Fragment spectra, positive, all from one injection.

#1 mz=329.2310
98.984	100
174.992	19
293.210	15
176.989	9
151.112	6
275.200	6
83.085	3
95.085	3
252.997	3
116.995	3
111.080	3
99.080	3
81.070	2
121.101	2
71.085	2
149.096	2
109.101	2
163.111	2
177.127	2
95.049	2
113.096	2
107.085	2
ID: Ion formula probably C18H33O5+. Some main peaks are unassigned, so the spectrum may be mixed. Eluted at 13.9 min.

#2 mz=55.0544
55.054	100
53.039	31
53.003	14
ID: Composition C4H7+; not identified further. May be an in-source fragment. Eluted at 13.9 min.

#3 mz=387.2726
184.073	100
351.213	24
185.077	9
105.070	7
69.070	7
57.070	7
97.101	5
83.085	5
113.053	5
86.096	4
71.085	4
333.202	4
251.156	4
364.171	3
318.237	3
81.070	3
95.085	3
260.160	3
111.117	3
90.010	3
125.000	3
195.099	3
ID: By mass alone: 105.070 C8H9+, 97.101 C7H13+, 83.085 C6H11+, 69.070 C5H9+, 57.070 C4H9+. Eluted at 13.9 min.

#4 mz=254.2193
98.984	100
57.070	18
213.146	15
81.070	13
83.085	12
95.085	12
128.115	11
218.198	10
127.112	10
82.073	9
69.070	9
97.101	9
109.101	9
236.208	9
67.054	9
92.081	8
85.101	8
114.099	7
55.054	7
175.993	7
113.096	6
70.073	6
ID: Ion formula probably C16H29O2+. What was isolated is the M+1 isotope of that ion. Eluted at 14.0 min.

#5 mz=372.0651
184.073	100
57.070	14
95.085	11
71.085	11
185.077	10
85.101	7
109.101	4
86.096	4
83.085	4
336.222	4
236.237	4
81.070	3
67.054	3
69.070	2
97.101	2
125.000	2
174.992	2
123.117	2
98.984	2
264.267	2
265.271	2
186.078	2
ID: By mass alone: 95.085 C7H11+, 85.101 C6H13+, 71.085 C5H11+, 57.070 C4H9+. Eluted at 14.0 min.

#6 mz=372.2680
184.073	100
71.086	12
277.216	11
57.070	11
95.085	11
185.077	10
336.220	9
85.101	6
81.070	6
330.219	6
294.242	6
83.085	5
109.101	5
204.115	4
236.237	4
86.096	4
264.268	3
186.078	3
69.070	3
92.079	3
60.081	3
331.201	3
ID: By mass alone: 109.101 C8H13+, 95.085 C7H11+, 85.101 C6H13+, 83.085 C6H11+, 81.070 C6H9+, 71.086 C5H11+, 57.070 C4H9+. Eluted at 14.0 min.

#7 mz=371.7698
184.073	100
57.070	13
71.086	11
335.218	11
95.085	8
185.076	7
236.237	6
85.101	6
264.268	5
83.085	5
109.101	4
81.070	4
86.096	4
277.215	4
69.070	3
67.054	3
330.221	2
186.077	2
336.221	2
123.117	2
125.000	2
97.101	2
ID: By mass alone: 95.085 C7H11+, 85.101 C6H13+, 71.086 C5H11+, 57.070 C4H9+. Eluted at 14.0 min.

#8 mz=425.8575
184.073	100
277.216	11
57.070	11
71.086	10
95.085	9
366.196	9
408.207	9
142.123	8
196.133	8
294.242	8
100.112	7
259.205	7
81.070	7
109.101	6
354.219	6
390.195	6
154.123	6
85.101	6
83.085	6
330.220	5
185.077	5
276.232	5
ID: By mass alone: 154.123 C9H16NO+, 142.123 C8H16NO+, 109.101 C8H13+, 100.112 C6H14N+, 95.085 C7H11+, 85.101 C6H13+, 83.085 C6H11+, 81.070 C6H9+, 71.086 C5H11+, 57.070 C4H9+. Eluted at 14.0 min.

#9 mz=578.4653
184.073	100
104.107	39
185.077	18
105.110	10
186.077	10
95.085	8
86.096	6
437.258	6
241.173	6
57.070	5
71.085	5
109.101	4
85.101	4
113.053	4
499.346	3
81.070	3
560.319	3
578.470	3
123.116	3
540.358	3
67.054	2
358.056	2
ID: By mass alone: 104.107 C5H14NO+, 95.085 C7H11+, 86.096 C5H12N+, 57.070 C4H9+. Eluted at 14.0 min.

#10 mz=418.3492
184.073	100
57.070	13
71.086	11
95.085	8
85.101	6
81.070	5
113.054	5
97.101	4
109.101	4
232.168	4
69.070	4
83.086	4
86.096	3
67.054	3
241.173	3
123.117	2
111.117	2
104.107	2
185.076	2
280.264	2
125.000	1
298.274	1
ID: By mass alone: 95.085 C7H11+, 85.101 C6H13+, 81.070 C6H9+, 71.086 C5H11+, 57.070 C4H9+. Eluted at 14.0 min.

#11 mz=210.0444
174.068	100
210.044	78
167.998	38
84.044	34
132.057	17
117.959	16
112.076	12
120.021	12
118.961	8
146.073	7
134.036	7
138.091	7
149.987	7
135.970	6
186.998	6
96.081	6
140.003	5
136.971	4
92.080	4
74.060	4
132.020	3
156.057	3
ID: C8H14Cl2NO+; most likely C8H13Cl2NO as [M+H]+. No structure assigned. Eluted at 14.1 min.
Peak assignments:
- 84.044: C4H6NO+
- 96.081: C6H10N+
- 112.076: C6H10NO+ (loss of C2H4Cl2)
- 120.021: C4H7ClNO+ (loss of C4H7Cl)
- 132.057: C6H11ClN+ (loss of C2H3ClO)
- 134.036: C5H9ClNO+ (loss of C3H5Cl)
- 140.003: C4H8Cl2N+ (loss of C4H6O)
- 146.073: C7H13ClN+ (loss of CHClO)
- 149.987: C5H6Cl2N+ (loss of C3H8O)
- 167.998: C5H8Cl2NO+ (loss of C3H6)
- 174.068: C8H13ClNO+ (loss of HCl)
- 210.044: C8H14Cl2NO+ (precursor)

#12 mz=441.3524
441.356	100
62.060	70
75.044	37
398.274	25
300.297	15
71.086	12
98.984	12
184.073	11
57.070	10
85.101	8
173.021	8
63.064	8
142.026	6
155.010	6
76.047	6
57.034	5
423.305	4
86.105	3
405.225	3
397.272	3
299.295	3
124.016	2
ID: By mass alone: 85.101 C6H13+, 75.044 C3H7O2+, 71.086 C5H11+, 62.060 C2H8NO+, 57.070 C4H9+, 57.034 C3H5O+. Eluted at 14.1 min.

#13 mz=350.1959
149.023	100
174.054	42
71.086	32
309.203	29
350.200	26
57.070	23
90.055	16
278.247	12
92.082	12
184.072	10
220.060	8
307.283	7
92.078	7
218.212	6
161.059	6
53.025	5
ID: Ion formula probably C19H28NO5+. Eluted at 14.1 min.
Peak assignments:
- 57.070: C4H9+
- 71.086: C5H11+
- 90.055: C3H8NO2+
- 149.023: C8H5O3+
- 161.059: C10H9O2+
- 174.054: C10H8NO2+
- 184.072: C9H12O4+•
- 220.060: C11H10NO4+

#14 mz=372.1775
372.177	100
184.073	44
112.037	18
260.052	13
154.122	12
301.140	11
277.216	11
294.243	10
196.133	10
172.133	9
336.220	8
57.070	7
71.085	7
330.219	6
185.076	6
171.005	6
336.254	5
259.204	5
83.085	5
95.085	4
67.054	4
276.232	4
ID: By mass alone: 172.133 C9H18NO2+, 154.122 C9H16NO+, 95.085 C7H11+, 83.085 C6H11+, 71.085 C5H11+, 67.054 C5H7+, 57.070 C4H9+. Eluted at 14.1 min.

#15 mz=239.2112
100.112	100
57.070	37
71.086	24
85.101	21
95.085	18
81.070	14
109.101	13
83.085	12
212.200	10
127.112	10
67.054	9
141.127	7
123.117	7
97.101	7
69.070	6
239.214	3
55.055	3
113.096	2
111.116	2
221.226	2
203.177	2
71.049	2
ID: C14H27N2O+; most likely C14H26N2O as [M+H]+. No structure assigned. Eluted at 14.1 min.
Peak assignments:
- 57.070: C4H9+
- 67.054: C5H7+
- 69.070: C5H9+
- 71.086: C5H11+
- 81.070: C6H9+
- 83.085: C6H11+
- 85.101: C6H13+
- 95.085: C7H11+
- 97.101: C7H13+
- 100.112: C6H14N+
- 109.101: C8H13+
- 123.117: C9H15+
- 127.112: C8H15O+
- 141.127: C9H17O+ (loss of C5H10N2)
- 212.200: C13H26NO+ (loss of HCN)
- 239.214: C14H27N2O+ (precursor)

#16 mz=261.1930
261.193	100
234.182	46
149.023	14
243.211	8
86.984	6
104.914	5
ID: C14H26N2NaO+; most likely C14H26N2O as [M+Na]+. No structure assigned. Another ion of the same compound would help confirm this. Eluted at 14.1 min.
Peak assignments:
- 234.182: C13H25NNaO+ (loss of HCN)
- 261.193: C14H26N2NaO+ (precursor)

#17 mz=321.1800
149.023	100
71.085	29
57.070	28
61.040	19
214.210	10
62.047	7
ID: Ion formula probably C17H25N2O4+. Eluted at 14.1 min.
Peak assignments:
- 57.070: C4H9+
- 71.085: C5H11+
- 149.023: C8H5O3+

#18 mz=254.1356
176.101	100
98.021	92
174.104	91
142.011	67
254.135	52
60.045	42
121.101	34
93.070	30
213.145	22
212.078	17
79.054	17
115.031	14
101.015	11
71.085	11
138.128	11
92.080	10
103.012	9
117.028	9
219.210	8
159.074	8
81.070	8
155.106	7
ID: By mass alone: 138.128 C9H16N+, 81.070 C6H9+, 71.085 C5H11+, 60.045 C2H6NO+. Eluted at 14.1 min.

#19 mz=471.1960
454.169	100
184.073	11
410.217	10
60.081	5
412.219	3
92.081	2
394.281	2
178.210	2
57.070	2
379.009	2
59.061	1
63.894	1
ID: Mass differences fit NH3 to 454.169. Ranked ion formulas (unconfirmed): C21H31N2O10+ (61% of fragment height); C25H32ClN4OS+ (66% of fragment height). If C21H31N2O10+: fragments: 454.169 C21H28NO10+, 60.081 C3H10N+. Eluted at 14.3 min.

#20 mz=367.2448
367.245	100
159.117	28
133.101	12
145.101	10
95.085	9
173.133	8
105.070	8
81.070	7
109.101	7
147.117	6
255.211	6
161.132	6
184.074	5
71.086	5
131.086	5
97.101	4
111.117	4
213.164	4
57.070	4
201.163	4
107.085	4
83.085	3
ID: By mass alone: 173.133 C13H17+, 161.132 C12H17+, 159.117 C12H15+, 147.117 C11H15+, 145.101 C11H13+, 133.101 C10H13+, 131.086 C10H11+, 111.117 C8H15+, 109.101 C8H13+, 107.085 C8H11+, 105.070 C8H9+, 97.101 C7H13+, 95.085 C7H11+, 83.085 C6H11+, 81.070 C6H9+, 71.086 C5H11+, 57.070 C4H9+. Ranked ion formulas (unconfirmed): C25H35S+ (96% of fragment height). Eluted at 14.4 min.

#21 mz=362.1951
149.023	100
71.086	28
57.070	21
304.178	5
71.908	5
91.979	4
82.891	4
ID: Ion formula probably C20H28NO5+. Eluted at 14.7 min.
Peak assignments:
- 57.070: C4H9+
- 71.086: C5H11+
- 149.023: C8H5O3+

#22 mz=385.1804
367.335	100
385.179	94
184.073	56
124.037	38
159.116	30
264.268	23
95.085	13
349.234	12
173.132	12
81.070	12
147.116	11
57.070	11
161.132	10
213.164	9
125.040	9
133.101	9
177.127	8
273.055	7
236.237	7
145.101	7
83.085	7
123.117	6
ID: By mass alone: 173.132 C13H17+, 161.132 C12H17+, 159.116 C12H15+, 147.116 C11H15+, 145.101 C11H13+, 133.101 C10H13+, 123.117 C9H15+, 95.085 C7H11+, 83.085 C6H11+, 81.070 C6H9+, 57.070 C4H9+. Eluted at 14.7 min.

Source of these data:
Species: Homo sapiens
Preparation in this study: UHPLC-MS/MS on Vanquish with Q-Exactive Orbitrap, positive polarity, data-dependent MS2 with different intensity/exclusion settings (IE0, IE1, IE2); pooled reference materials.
Method: LC-MS/MS positive, data-dependent MS2 setting IE2
Material: serum (reference material SRM 909c)
Dataset: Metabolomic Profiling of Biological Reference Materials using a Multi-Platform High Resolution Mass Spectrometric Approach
